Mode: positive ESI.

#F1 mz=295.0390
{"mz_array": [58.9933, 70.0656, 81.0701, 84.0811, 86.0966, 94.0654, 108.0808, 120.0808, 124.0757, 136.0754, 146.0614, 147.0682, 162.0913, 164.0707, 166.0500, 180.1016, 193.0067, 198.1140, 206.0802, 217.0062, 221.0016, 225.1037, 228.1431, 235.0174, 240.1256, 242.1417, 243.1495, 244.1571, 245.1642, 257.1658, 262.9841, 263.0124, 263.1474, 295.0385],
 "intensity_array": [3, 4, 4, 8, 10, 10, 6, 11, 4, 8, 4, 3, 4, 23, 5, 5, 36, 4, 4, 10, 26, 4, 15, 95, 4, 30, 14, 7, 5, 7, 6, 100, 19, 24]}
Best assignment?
Neutral losses: CH4O to 263.0124, C2H4O2 to 235.0174. By mass alone: 136.0754 C8H10NO+, 120.0808 C8H10N+, 94.0654 C6H8N+, 86.0966 C5H12N+, 84.0811 C5H10N+. No confident formula. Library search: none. tR 2.8 min.

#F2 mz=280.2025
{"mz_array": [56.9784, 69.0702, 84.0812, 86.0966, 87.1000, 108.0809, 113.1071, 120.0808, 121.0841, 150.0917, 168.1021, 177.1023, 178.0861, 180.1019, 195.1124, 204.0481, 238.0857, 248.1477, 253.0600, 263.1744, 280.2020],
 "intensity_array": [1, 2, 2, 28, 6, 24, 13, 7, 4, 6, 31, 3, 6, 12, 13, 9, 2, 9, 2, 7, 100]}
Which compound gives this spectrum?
Formula candidates: C15H26N3O2+ 0.84. The first would be C15H25N3O2 as [M+H]+. Assuming C15H26N3O2+: assigned ions: 195.1124 C10H15N2O2+, 180.1019 C10H14NO2+, 178.0861 C10H12NO2+, 177.1023 C10H13N2O+, 168.1021 C9H14NO2+, 150.0917 C9H12NO+, 120.0808 C8H10N+, 113.1071 C6H13N2+, 108.0809 C7H10N+, 86.0966 C5H12N+, 84.0812 C5H10N+, 69.0702 C5H9+. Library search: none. tR 2.8 min.

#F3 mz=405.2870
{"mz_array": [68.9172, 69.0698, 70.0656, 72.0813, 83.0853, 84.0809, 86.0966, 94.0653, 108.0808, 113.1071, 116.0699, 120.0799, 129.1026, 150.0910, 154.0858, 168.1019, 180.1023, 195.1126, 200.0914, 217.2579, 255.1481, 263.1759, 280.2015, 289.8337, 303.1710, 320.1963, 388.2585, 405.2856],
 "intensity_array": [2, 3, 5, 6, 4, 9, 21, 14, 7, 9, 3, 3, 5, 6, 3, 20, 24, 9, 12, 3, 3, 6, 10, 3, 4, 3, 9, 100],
 "assignment": ["", "C5H9+", "C4H8N+", "C4H10N+", "C6H11+", "C5H10N+", "C5H12N+", "C6H8N+", "C7H10N+", "C6H13N2+", "C5H10NO2+", "C8H10N+", "C6H13N2O+", "C9H12NO+", "C8H12NO2+", "C9H14NO2+", "C10H14NO2+", "C10H15N2O2+", "C7H12N4O3+•", "", "", "C15H23N2O2+", "C15H26N3O2+", "", "C17H23N2O3+", "C17H26N3O3+ (C5H11N lost)", "C22H34N3O3+ (NH3 lost)", "precursor"]}
Identity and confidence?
Tentative composition C22H37N4O3+. tR 2.8 min.

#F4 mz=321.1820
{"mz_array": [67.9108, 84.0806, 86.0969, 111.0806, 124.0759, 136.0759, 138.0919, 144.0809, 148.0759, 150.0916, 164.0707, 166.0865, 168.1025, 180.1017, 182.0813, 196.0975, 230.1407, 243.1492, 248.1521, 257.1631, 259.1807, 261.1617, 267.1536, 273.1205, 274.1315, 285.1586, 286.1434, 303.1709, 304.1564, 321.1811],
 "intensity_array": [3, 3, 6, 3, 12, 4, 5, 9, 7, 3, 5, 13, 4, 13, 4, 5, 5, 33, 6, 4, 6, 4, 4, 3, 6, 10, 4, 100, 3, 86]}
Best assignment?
Neutral losses: H2O to 303.1709. Formula candidates: C17H25N2O4+ 0.74. The first would be C17H24N2O4 as [M+H]+. Assuming C17H25N2O4+: fragments: 303.1709 C17H23N2O3+, 259.1807 C16H23N2O+, 243.1492 C15H19N2O+, 196.0975 C10H14NO3+, 180.1017 C10H14NO2+, 166.0865 C9H12NO2+, 164.0707 C9H10NO2+, 148.0759 C9H10NO+, 144.0809 C10H10N+, 138.0919 C8H12NO+, 136.0759 C8H10NO+, 124.0759 C7H10NO+, 86.0969 C5H12N+. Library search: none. tR 2.8 min.

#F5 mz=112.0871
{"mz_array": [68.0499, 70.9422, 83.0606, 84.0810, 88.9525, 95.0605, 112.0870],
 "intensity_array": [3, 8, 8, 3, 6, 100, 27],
 "assignment": ["", "", "C4H7N2+ (CH3N lost)", "", "", "C5H7N2+ (NH3 lost)", "precursor"]}
What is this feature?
[M+H]+ of C5H9N3, probably Histamine, NCCc1c[nH]cn1. tR 2.8 min.
Ranked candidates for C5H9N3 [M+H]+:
- Histamine, NCCc1c[nH]cn1 (88%)
- something else (12%)

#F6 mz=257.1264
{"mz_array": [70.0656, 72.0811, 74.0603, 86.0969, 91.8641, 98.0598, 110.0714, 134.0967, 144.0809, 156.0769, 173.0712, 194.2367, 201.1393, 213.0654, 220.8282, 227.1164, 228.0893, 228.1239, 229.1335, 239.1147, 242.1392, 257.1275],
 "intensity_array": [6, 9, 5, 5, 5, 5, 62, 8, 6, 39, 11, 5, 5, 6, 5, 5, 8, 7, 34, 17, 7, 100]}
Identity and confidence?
Neutral losses: H2O to 239.1147. By mass alone: 156.0769 C6H10N3O2+, 144.0809 C10H10N+, 134.0967 C9H12N+, 110.0714 C5H8N3+, 98.0598 C5H8NO+, 86.0969 C5H12N+, 74.0603 C3H8NO+, 72.0811 C4H10N+, 70.0656 C4H8N+. Commonly read as 110.0714 (histidine immonium), though other structures fit. No confident formula. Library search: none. tR 2.8 min.

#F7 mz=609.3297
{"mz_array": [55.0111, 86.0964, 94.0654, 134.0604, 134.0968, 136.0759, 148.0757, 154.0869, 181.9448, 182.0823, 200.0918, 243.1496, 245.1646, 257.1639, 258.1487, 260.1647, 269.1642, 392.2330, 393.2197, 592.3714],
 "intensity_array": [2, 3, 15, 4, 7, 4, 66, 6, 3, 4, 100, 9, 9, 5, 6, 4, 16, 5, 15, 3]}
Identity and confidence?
By mass alone: 134.0968 C9H12N+, 94.0654 C6H8N+. No confident formula. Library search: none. tR 2.9 min.

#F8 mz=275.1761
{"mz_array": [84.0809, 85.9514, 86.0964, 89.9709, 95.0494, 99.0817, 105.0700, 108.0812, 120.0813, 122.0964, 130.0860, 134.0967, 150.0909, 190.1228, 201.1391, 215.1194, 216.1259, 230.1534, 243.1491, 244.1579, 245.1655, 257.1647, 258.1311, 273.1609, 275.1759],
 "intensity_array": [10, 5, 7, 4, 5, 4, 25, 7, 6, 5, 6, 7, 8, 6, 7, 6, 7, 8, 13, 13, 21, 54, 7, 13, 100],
 "assignment": ["C5H10N+", "", "C5H12N+", "", "C6H7O+", "", "C8H9+", "C7H10N+", "C8H10N+", "C8H12N+", "C6H12NO2+", "C9H12N+", "C9H12NO+", "C12H16NO+ (C4H7NO lost)", "C13H17N2+ (C3H6O2 lost)", "", "C13H16N2O+•", "C15H20NO+ (CH3NO lost)", "C15H19N2O+ (CH4O lost)", "C15H20N2O+•", "C15H21N2O+ (CH2O lost)", "C16H21N2O+ (H2O lost)", "", "", "precursor"]}
Annotation?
Tentatively O=C(C=Cc1ccc(O)cc1)NCCCN1CCCC1 (C16H22N2O2, [M+H]+). A better scan would help confirm this. tR 2.9 min.
Ranked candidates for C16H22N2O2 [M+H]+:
- O=C(C=Cc1ccc(O)cc1)NCCCN1CCCC1 (65%)
- something else (35%)

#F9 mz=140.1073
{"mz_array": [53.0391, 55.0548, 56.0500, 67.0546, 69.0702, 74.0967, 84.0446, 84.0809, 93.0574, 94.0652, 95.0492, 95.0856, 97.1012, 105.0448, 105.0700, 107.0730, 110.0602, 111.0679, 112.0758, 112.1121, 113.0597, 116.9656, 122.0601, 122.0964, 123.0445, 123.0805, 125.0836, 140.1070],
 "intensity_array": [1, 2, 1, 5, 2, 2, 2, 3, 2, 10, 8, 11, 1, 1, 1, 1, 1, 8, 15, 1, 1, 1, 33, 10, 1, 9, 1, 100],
 "assignment": ["", "C4H7+ (C4H7NO lost)", "C3H6N+ (C5H8O lost)", "C5H7+ (C3H7NO lost)", "C5H9+ (C3H5NO lost)", "C4H12N+ (C4H2O lost)", "C4H6NO+ (C4H8 lost)", "C5H10N+ (C3H4O lost)", "", "C6H8N+ (C2H6O lost)", "C6H7O+ (C2H7N lost)", "C7H11+ (CH3NO lost)", "", "", "", "", "", "", "C6H10NO+ (C2H4 lost)", "C7H14N+ (CO lost)", "", "", "", "C8H12N+ (H2O lost)", "", "C8H11O+ (NH3 lost)", "", "precursor"]}
Which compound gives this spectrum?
The ion is C8H14NO+. tR 2.9 min.

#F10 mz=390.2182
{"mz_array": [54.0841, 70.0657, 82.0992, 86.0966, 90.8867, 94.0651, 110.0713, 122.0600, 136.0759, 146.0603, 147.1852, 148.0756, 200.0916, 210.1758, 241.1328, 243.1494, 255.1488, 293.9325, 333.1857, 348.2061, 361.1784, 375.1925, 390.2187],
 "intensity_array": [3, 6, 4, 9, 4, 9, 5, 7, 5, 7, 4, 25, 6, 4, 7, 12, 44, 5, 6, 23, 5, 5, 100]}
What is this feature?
By mass alone: 136.0759 C8H10NO+, 122.0600 C7H8NO+, 110.0713 C5H8N3+, 94.0651 C6H8N+, 86.0966 C5H12N+. Commonly read as 86.0966 (leucine or isoleucine immonium), though other structures fit. No confident formula. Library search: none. tR 2.9 min.

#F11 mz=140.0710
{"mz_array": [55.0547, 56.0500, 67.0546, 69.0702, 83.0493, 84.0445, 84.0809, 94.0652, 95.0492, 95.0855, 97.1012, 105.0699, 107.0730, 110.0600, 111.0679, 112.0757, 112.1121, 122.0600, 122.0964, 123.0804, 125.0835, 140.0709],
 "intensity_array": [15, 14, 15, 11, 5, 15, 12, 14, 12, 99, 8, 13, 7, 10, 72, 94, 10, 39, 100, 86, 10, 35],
 "assignment": ["C4H7+ (C3H3NO2 lost)", "C3H6N+ (C4H4O2 lost)", "C5H7+ (C2H3NO2 lost)", "C5H9+ (C2HNO2 lost)", "C5H7O+ (C2H3NO lost)", "C4H6NO+ (C3H4O lost)", "C5H10N+ (C2O2 lost)", "C6H8N+ (CH2O2 lost)", "C6H7O+ (CH3NO lost)", "", "", "", "", "C6H8NO+ (CH2O lost)", "", "C6H10NO+ (CO lost)", "", "C7H8NO+ (H2O lost)", "", "", "", "precursor"]}
What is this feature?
Tentative composition C7H10NO2+. tR 2.9 min.

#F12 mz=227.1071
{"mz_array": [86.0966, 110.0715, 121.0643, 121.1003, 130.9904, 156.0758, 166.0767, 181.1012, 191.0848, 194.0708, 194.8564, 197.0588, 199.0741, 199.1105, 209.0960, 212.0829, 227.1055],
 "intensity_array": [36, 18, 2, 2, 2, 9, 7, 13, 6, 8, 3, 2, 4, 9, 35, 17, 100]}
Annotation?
Neutral losses: H2O to 209.0960, 2 H2O to 191.0848, CH2O2 to 181.1012. By mass alone: 110.0715 C5H8N3+, 86.0966 C5H12N+. Commonly read as 110.0715 (histidine immonium), 86.0966 (leucine or isoleucine immonium), though other structures fit. No confident formula. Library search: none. tR 2.9 min.

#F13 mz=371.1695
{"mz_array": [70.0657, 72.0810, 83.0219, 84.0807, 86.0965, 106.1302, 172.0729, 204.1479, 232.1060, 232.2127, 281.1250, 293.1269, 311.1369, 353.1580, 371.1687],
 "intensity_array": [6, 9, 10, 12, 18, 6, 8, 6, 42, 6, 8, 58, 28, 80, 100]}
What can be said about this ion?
Neutral losses: H2O to 353.1580. By mass alone: 86.0965 C5H12N+, 84.0807 C5H10N+, 72.0810 C4H10N+, 70.0657 C4H8N+. Commonly read as 86.0965 (leucine or isoleucine immonium), though other structures fit. Formula candidates: C17H24N4NaO4+ 0.13. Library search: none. tR 2.9 min.

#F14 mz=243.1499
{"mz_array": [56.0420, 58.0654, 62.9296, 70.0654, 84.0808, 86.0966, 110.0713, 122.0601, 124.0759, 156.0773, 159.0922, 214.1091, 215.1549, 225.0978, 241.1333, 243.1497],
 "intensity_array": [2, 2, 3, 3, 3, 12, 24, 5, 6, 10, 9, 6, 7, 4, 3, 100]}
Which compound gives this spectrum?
Tentative composition C15H19N2O+. A better scan would help confirm this. tR 2.9 min.

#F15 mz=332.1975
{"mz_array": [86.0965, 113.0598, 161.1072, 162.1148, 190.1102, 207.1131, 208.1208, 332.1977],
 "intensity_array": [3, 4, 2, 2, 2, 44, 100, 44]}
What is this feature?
Formula candidates: C18H26N3O3+ 0.58. The first would be C18H25N3O3 as [M+H]+. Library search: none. tR 2.9 min.

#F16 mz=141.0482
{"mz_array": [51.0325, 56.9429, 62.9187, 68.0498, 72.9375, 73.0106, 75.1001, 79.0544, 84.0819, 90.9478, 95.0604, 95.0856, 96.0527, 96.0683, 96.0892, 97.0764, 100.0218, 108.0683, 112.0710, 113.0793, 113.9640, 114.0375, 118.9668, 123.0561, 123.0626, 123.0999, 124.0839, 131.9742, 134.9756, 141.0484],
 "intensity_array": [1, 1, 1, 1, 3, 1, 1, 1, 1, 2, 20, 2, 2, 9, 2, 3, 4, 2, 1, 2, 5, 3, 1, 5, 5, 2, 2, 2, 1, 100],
 "assignment": ["", "", "", "C4H6N+ (C2H3NS lost)", "", "", "", "", "", "", "C5H7N2+ (CH2S lost)", "", "", "", "", "C5H9N2+ (CS lost)", "C4H6NS+ (C2H3N lost)", "C6H8N2+•", "", "", "", "C5H8NS+ (HCN lost)", "", "", "", "", "", "", "", "precursor"]}
Best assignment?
Tentative composition C6H9N2S+. tR 3.0 min.

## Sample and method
Source given for the study: environmental samples
MS platform: Q Exactive
Method: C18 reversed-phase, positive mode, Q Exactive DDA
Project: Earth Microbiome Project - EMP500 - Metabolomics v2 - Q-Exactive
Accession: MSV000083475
